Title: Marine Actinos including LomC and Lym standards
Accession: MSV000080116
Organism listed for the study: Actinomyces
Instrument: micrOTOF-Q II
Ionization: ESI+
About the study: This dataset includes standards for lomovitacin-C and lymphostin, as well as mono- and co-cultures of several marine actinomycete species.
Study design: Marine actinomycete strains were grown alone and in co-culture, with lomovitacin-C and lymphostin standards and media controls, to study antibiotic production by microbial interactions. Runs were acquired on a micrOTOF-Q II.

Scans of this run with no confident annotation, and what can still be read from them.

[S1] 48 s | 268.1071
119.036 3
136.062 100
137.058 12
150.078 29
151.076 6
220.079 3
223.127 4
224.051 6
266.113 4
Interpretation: Likely formula C10H13N5O4 ([M+H]+, ion C10H14N5O4+). Class: Purine nucleosides. (p = 0.78).
Ranked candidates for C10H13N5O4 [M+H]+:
- Adenosine, Nc1ncnc2c1ncn2C1OC(CO)C(O)C1O 0.36
- other 0.64
Fragment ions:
- 136.062 C5H6N5+
- 150.078 C6H8N5+

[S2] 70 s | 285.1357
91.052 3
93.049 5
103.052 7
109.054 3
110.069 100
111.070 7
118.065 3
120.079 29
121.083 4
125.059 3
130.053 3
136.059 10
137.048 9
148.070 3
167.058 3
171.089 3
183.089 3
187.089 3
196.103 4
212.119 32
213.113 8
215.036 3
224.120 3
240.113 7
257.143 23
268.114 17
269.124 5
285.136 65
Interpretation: Composition C15H17N4O2+; not identified further.

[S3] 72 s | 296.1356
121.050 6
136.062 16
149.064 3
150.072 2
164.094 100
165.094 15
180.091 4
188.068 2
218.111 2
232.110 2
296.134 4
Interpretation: [M+H]+ of C12H17N5O4; a weak lead is N6,N6-Dimethyladenosine, CN(C)c1ncnc2c1ncn2C1OC(CO)C(O)C1O or something close to it. (p = 0.63).
Ranked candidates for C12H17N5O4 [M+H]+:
- n6-ethyladenosine, CCNc1ncnc2c1ncn2C1OC(CO)C(O)C1O 0.30
- N6,N6-Dimethyladenosine, CN(C)c1ncnc2c1ncn2C1OC(CO)C(O)C1O 0.07
- other 0.63
Fragment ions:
- 164.094 C7H10N5+
- 296.134 C12H18N5O4+ precursor

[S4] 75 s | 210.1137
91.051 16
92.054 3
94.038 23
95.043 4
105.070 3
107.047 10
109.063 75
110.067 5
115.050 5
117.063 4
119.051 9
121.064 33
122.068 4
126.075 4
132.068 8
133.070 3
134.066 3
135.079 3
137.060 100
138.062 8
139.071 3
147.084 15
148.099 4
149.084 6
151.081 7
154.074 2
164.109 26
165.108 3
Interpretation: Ion formula probably C11H16NO3+. (p = 0.80).
Fragment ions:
- 109.063 C7H9O+
- 119.051 C8H7O+ loss of C3H9NO2
- 121.064 C8H9O+ loss of C3H7NO2
- 137.060 C8H9O2+ loss of C3H7NO

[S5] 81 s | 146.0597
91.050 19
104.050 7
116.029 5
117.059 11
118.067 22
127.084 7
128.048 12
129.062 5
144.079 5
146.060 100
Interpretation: Composition C9H8NO+; not identified further. A better scan would help confirm this.

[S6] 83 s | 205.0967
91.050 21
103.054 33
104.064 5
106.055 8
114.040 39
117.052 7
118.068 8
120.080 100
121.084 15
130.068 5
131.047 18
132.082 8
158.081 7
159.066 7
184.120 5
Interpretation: [M+H]+ of C11H12N2O2; best candidate, uncertain: Tryptophan, NC(Cc1c[nH]c2ccccc12)C(=O)O. A better scan would help confirm this. (p = 0.56).
Ranked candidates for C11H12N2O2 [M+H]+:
- Tryptophan, NC(Cc1c[nH]c2ccccc12)C(=O)O 0.56
- other 0.44
Fragment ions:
- 91.050 C2H7N2O2+
- 103.054 C8H7+
- 120.080 C8H10N+ loss of C3H3NO2
- 132.082 C9H10N+ loss of C2H3NO2

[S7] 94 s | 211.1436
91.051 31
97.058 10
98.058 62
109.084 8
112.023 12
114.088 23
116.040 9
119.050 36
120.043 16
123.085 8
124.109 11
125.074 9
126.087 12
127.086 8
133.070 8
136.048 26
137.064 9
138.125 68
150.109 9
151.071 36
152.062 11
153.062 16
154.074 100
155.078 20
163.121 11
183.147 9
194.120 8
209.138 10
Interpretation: No annotation.

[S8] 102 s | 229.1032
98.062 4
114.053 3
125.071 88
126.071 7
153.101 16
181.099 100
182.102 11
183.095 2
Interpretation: [M+H]+ of C10H16N2O2S; a weak lead is cyclo(methionylpropyl), CSCCC1NC(=O)C2CCCN2C1=O or something close to it. (p = 0.59).
Ranked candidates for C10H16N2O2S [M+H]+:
- cyclo(methionylpropyl), CSCCC1NC(=O)C2CCCN2C1=O 0.59
- other 0.41
Fragment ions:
- 125.071 C6H9N2O+
- 153.101 C8H13N2O+ loss of C2H4OS
- 181.099 C9H13N2O2+ loss of CH4S

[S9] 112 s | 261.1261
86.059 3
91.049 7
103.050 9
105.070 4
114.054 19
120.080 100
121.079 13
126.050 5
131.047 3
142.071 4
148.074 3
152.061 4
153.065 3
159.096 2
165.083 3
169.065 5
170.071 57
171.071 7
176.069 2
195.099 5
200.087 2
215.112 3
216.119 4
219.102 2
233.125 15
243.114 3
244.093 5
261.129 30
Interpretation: Ion formula probably C14H17N2O3+. A better scan would help confirm this. (p = 0.86).
Fragment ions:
- 91.049 C2H7N2O2+
- 103.050 C3H7N2O2+
- 105.070 C8H9+
- 114.054 C5H8NO2+
- 120.080 C8H10N+
- 169.065 C12H9O+ loss of C2H8N2O2

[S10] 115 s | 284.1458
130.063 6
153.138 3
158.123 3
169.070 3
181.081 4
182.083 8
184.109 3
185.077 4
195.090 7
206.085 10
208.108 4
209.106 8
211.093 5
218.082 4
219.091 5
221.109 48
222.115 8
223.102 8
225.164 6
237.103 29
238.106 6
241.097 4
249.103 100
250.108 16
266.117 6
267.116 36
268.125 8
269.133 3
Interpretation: Mass differences fit NH3 to 267.116. Tentative formulas, best first: C13H22N3O2S+ 0.27.

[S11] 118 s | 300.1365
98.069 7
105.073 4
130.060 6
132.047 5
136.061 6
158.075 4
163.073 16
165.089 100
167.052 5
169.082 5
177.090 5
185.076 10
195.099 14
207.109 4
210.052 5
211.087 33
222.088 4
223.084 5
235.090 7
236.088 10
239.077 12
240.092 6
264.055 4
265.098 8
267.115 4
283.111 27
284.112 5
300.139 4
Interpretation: Ion formula probably C16H18N3O3+. (p = 0.53).
Fragment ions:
- 130.060 C4H8N3O2+
- 177.090 C11H13O2+
- 211.087 C13H11N2O+ loss of C3H7NO2
- 223.084 C14H11N2O+ loss of C2H7NO2
- 265.098 C16H13N2O2+ loss of H2O + NH3
- 283.111 C16H15N2O3+ loss of NH3

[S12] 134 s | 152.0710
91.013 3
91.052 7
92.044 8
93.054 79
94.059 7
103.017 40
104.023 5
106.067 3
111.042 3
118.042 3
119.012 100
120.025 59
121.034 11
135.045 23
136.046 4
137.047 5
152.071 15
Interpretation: Mass differences fit NH3 to 135.045.

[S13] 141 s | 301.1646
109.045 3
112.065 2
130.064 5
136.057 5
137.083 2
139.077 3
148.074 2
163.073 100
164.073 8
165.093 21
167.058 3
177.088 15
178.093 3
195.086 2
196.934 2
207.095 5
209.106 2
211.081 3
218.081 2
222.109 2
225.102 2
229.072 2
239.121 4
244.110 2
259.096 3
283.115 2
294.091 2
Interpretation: Likely formula C11H20N6O4 ([M+H]+, ion C11H21N6O4+). A better scan would help confirm this. (p = 0.87).
Ranked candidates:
- COCNc1nc(N(CO)COC)nc(N(CO)COC)n1 as [M+H-H2O]+ 0.15
- COCNc1nc(NC(C)=O)nc(N(COC)COC)n1 as [M+H]+ 0.06
- COCN(CO)c1nc(NCO)nc(N(COC)COC)n1 as [M+H-H2O]+ 0.05
- COCNc1nc(N(C)COC)nc(N(C=O)COC)n1 as [M+H]+ 0.03
- other 0.71
Fragment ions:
- 177.088 C6H13N2O4+

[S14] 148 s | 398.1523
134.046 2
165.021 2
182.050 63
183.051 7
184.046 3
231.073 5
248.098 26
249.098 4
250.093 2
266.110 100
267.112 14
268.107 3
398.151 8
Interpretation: [M+H]+ of C16H23N5O5S; best candidate, uncertain: 2-Methylthioribosyl-trans-zeatin, CSc1nc(NCC=C(C)CO)c2ncn(C3OC(CO)C(O)C3O)c2n1. (p = 0.69).
Ranked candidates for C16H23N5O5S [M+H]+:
- 2-Methylthioribosyl-trans-zeatin, CSc1nc(NCC=C(C)CO)c2ncn(C3OC(CO)C(O)C3O)c2n1 0.69
- other 0.31
Fragment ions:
- 231.073 C7H11N4O5+
- 266.110 C11H16N5OS+
- 398.151 C16H24N5O5S+ precursor

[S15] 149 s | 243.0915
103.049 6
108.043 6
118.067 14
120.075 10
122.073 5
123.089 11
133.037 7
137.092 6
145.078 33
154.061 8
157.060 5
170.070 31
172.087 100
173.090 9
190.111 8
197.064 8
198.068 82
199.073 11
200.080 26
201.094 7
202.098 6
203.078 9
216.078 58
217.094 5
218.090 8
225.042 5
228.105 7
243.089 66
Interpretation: [M+H]+ of C12H10N4O2, probably lumichrome, Cc1cc2nc3[nH]c(=O)[nH]c(=O)c3nc2cc1C. (p = 0.89).
Ranked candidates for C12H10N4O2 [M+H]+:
- lumichrome, Cc1cc2nc3[nH]c(=O)[nH]c(=O)c3nc2cc1C 0.89
- other 0.11
Fragment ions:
- 145.078 C9H9N2+ loss of C3H2N2O2
- 154.061 C6H8N3O2+ loss of C6H3N
- 170.070 C10H8N3+ loss of C2H3NO2
- 172.087 C10H10N3+ loss of C2HNO2
- 198.068 C11H8N3O+ loss of CH3NO
- 200.080 C11H10N3O+ loss of HNCO
- 216.078 C11H10N3O2+ loss of HCN
- 243.089 C12H11N4O2+ precursor

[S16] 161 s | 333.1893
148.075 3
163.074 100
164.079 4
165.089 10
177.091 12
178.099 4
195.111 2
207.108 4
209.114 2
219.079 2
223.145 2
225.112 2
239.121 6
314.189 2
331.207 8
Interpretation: [M+H]+ of C12H24N6O5; a weak lead is COCN(COC)c1nc(NCO)nc(N(COC)COC)n1 or something close to it. A better scan would help confirm this. (p = 0.51).
Ranked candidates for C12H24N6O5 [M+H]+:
- COCN(COC)c1nc(NCO)nc(N(COC)COC)n1 0.38
- COCNc1nc(N(CO)COC)nc(N(COC)COC)n1 0.24
- other 0.38
Fragment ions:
- 207.108 C6H15N4O4+

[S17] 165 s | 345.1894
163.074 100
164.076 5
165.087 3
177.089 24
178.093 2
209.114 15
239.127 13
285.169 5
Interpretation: Not annotated.

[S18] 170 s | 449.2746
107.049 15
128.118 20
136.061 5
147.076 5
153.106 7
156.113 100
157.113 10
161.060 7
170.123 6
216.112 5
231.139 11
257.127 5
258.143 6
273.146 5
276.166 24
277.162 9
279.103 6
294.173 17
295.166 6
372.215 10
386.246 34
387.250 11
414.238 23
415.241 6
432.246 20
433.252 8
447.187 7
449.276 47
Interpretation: Mass differences fit NH3 to 432.246, H2O + NH3 to 414.238.

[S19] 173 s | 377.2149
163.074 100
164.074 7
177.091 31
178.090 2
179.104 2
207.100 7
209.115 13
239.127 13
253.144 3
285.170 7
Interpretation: [M+H]+ of C14H28N6O6, probably COCN(CO)c1nc(N(COC)COC)nc(N(COC)COC)n1. Class: Organonitrogen compounds. (p = 0.86).
Ranked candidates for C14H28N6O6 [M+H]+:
- COCN(CO)c1nc(N(COC)COC)nc(N(COC)COC)n1 0.86
- COCN(COC)c1nc(N(COC)COC)nc(N(COC)OC)n1 0.03
- other 0.11
Fragment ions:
- 285.170 C11H21N6O3+ loss of C3H8O3
